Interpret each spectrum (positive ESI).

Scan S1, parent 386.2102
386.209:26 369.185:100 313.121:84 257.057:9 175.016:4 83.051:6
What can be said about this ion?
Ion formula probably C19H33NO5P+. Retention time: 48 s.
Peak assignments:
- 175.016 = C6H8O4P+
- 257.057 = C11H14O5P+
- 313.121 = C15H22O5P+ (C4H11N lost)
- 369.185 = C19H30O5P+ (NH3 lost)
- 386.209 = C19H33NO5P+ (precursor)

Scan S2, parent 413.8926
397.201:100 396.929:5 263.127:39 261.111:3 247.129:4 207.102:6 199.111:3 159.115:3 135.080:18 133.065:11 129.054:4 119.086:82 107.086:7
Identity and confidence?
Low-mass fragments fit 119.086 C9H11+, 107.086 C8H11+. No confident formula. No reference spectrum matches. Retention time: 49 s.

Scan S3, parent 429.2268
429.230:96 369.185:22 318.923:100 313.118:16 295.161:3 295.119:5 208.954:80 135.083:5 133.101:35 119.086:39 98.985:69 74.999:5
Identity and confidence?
Ion formula probably C25H33O6+. A better scan would help confirm this. Retention time: 49 s.

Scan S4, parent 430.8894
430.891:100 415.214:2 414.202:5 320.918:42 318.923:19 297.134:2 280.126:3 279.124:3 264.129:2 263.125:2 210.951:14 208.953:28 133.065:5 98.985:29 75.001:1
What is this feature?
Reads as inorganic or metal-containing ion. Retention time: 49 s.

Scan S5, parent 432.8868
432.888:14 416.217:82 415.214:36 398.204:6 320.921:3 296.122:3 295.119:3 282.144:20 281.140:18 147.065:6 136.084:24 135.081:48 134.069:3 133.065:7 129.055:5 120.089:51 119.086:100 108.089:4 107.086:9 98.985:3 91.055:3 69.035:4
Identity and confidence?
Reads as inorganic or metal-containing ion. A better scan would help confirm this. Retention time: 49 s.

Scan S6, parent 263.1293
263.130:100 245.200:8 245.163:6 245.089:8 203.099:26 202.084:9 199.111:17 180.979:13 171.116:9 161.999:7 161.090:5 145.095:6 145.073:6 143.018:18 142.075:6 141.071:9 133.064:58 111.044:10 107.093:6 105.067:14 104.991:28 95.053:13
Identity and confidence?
C15H19O4+; most likely C15H18O4 as [M+H]+. No structure assigned. Retention time: 50 s.

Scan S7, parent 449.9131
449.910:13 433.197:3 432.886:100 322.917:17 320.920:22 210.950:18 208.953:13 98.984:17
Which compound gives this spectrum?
Reads as inorganic or metal-containing ion. Retention time: 51 s.

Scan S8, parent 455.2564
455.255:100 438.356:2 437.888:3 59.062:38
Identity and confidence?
Ion formula probably C26H35N2O5+. Another ion of the same compound would help confirm this. Retention time: 53 s.

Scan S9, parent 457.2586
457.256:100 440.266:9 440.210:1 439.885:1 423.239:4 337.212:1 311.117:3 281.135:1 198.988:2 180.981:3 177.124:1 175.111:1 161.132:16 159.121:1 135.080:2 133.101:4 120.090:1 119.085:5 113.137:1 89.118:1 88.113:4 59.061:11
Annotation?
Low-mass fragments fit 133.101 C10H13+, 88.113 C5H14N+, 59.061 C2H7N2+. No confident formula. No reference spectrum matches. Retention time: 53 s.

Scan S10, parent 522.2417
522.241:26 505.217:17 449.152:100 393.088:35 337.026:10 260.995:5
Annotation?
Ranked ion formulas (unconfirmed): C29H36N3O4S+, score 0.10. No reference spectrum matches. Retention time: 56 s.

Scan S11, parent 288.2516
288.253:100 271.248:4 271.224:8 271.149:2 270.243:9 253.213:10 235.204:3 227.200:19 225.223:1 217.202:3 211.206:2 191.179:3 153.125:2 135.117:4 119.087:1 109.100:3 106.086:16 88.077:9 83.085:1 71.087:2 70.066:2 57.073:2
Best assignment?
Precursor loses NH3 to 271.224, H2O + NH3 to 253.213. Low-mass fragments fit 106.086 C4H12NO2+, 83.085 C6H11+, 70.066 C4H8N+. No confident formula. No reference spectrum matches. Retention time: 58 s.

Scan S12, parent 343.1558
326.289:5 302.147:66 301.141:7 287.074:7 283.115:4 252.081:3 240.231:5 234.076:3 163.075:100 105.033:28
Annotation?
Likely Di(propylene glycol) dibenzoate, CC(COCC(C)OC(=O)c1ccccc1)OC(=O)c1ccccc1 or a close isomer (C20H22O5, [M+H]+). A better scan would help confirm this. Retention time: 58 s.
Peak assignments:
- 105.033 = C7H5O+
- 163.075 = C10H11O2+
- 301.141 = C18H21O4+ (C2H2O lost)
Chance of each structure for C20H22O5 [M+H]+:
- 0.43 Di(propylene glycol) dibenzoate, CC(COCC(C)OC(=O)c1ccccc1)OC(=O)c1ccccc1
- 0.05 3-(3-benzoyloxypropoxy)propyl benzoate, O=C(OCCCOCCCOC(=O)c1ccccc1)c1ccccc1
- 0.03 2-(2-benzoyloxypropoxy)propyl benzoate, CC(COC(=O)c1ccccc1)OCC(C)OC(=O)c1ccccc1
- 0.49 other

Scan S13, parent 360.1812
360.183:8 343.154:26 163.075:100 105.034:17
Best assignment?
Tentatively Di(propylene glycol) dibenzoate, CC(COCC(C)OC(=O)c1ccccc1)OC(=O)c1ccccc1 or a related isomer (C20H22O5, [M+NH4]+). Retention time: 58 s.
Peak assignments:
- 105.034 = C7H5O+
- 163.075 = C10H11O2+
- 343.154 = C20H23O5+ (NH3 lost)
- 360.183 = C20H26NO5+ (precursor)
Chance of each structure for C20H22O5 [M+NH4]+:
- 0.40 Di(propylene glycol) dibenzoate, CC(COCC(C)OC(=O)c1ccccc1)OC(=O)c1ccccc1
- 0.08 3-(3-benzoyloxypropoxy)propyl benzoate, O=C(OCCCOCCCOC(=O)c1ccccc1)c1ccccc1
- 0.04 2-(2-benzoyloxypropoxy)propyl benzoate, CC(COC(=O)c1ccccc1)OCC(C)OC(=O)c1ccccc1
- 0.03 2-(1-benzoyloxypropan-2-yloxy)propyl benzoate, CC(COC(=O)c1ccccc1)OC(C)COC(=O)c1ccccc1
- 0.45 other

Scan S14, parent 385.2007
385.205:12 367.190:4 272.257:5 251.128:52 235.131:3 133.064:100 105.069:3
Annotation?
C23H29O5+; most likely C23H28O5 as [M+H]+. No structure assigned. Retention time: 59 s.
Peak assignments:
- 133.064 = C9H9O+
- 251.128 = C14H19O4+
- 385.205 = C23H29O5+ (precursor)

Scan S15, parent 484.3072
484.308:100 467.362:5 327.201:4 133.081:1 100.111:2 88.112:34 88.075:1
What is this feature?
Low-mass fragments fit 100.111 C6H14N+, 88.112 C5H14N+. No confident formula. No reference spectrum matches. Retention time: 59 s.

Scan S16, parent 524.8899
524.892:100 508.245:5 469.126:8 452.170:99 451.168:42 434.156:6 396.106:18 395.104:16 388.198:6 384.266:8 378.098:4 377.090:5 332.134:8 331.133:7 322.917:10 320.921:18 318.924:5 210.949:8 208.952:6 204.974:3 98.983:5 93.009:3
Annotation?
Reads as inorganic or metal-containing ion. A better scan would help confirm this. Retention time: 60 s.

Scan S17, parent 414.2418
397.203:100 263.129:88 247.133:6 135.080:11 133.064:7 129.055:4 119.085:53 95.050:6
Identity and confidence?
Low-mass fragments fit 119.085 C9H11+. Ranked ion formulas (unconfirmed): C21H37NO5P+, score 0.15. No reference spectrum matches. Retention time: 62 s.

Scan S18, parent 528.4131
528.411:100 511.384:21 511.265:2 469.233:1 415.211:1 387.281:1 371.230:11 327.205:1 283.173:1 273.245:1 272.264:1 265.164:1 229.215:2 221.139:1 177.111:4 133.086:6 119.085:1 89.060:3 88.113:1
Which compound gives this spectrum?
Tentatively CCCCCCCCCCOCCOCCOCCOCCOCCOCCOCCOCCO or a related isomer (C26H54O9, [M+NH4]+). Likely class: Organooxygen compounds. Retention time: 64 s.
Peak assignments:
- 89.060 = C4H9O2+
- 119.085 = C9H11+
- 133.086 = C6H13O3+
- 177.111 = C8H17O4+
- 221.139 = C10H21O5+
- 229.215 = C14H29O2+
- 283.173 = C12H27O7+
- 371.230 = C16H35O9+
- 511.384 = C26H55O9+ (NH3 lost)
- 528.411 = C26H58NO9+ (precursor)
Chance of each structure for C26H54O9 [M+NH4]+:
- 0.56 CCCCCCCCCCOCCOCCOCCOCCOCCOCCOCCOCCO
- 0.04 CC(C)CCCCCCCOCCOCCOCCOCCOCCOCCOCCOCCO
- 0.04 CCCCCC(CCC)COCCOCCOCCOCCOCCOCCOCCOCCO
- 0.36 other

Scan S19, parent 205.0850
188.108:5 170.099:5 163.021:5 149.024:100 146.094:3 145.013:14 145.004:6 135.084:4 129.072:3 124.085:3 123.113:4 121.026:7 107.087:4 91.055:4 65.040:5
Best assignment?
Composition C12H13O3+; not identified further. A better scan would help confirm this. Retention time: 66 s.
Peak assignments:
- 149.024 = C8H5O3+ (C4H8 lost)
Chance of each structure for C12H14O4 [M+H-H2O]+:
- 0.30 Monobutyl phthalate, CCCCOC(=O)c1ccccc1C(=O)O
- 0.70 other

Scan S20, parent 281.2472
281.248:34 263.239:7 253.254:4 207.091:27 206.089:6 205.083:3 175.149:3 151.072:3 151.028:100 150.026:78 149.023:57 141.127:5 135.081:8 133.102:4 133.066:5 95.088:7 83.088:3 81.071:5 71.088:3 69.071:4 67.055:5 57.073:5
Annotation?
Low-mass fragments fit 81.071 C6H9+, 67.055 C5H7+. No confident formula. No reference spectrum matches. Retention time: 66 s.

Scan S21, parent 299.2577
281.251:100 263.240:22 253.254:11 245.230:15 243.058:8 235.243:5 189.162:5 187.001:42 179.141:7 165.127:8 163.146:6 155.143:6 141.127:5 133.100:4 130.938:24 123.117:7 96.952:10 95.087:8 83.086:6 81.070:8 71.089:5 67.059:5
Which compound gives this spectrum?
Low-mass fragments fit 123.117 C9H15+, 83.086 C6H11+, 81.070 C6H9+. No confident formula. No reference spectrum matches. Retention time: 66 s.

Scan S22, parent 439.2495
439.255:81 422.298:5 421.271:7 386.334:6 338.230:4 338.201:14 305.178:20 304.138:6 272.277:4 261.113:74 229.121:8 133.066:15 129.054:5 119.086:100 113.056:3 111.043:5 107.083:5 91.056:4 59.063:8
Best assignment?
Ion formula probably C27H35O5+. Retention time: 67 s.
Peak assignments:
- 111.043 = C6H7O2+
- 119.086 = C9H11+
- 129.054 = C6H9O3+
- 133.066 = C9H9O+
- 229.121 = C15H17O2+
- 261.113 = C15H17O4+

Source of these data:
Source: Mus musculus
Study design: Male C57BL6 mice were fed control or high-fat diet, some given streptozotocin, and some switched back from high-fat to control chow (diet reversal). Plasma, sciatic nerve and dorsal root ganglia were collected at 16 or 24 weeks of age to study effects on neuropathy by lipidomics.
Sample: treatment: high-fat diet; time: 24 weeks of age; strain: C57BL/6; material: plasma
Project: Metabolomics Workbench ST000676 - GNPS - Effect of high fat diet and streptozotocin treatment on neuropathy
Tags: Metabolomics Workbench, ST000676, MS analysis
